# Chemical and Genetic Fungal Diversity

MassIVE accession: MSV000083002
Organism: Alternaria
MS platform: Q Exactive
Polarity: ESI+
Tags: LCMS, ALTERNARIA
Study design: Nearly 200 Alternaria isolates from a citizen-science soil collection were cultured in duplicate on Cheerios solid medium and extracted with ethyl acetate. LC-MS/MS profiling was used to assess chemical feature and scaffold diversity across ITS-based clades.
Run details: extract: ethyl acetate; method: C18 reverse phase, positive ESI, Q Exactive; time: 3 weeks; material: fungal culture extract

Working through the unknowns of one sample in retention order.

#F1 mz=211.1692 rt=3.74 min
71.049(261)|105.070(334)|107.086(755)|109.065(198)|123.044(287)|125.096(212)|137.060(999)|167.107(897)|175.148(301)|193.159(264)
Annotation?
Ion C13H23O2+, likely [M+H]+ of C13H22O2; structure open. Confidence 0.93.
Fragment ions: 71.049: C4H7O+; 105.070: C8H9+; 107.086: C8H11+; 109.065: C7H9O+; 125.096: C8H13O+ (C5H10O lost); 167.107: C10H15O2+ (C3H8 lost); 175.148: C13H19+ (2 H2O lost); 193.159: C13H21O+ (H2O lost)

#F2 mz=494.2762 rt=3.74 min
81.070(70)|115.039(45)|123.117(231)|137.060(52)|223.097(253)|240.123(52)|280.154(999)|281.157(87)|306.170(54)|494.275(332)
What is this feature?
Small ions: 137.060 C8H9O2+, 123.117 C9H15+, 81.070 C6H9+. Ranked ion formulas (unconfirmed): C26H40NO8+ (score 0.16, explains 89%). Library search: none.

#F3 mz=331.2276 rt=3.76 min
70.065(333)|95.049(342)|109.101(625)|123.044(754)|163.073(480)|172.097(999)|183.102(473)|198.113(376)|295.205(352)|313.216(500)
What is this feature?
Mass differences fit H2O to 313.216, 2 H2O to 295.205. Small ions: 123.044 C7H7O2+, 109.101 C8H13+, 95.049 C6H7O+, 70.065 C4H8N+. Commonly read as 70.065 (proline immonium), though other structures fit. No formula scored well. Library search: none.
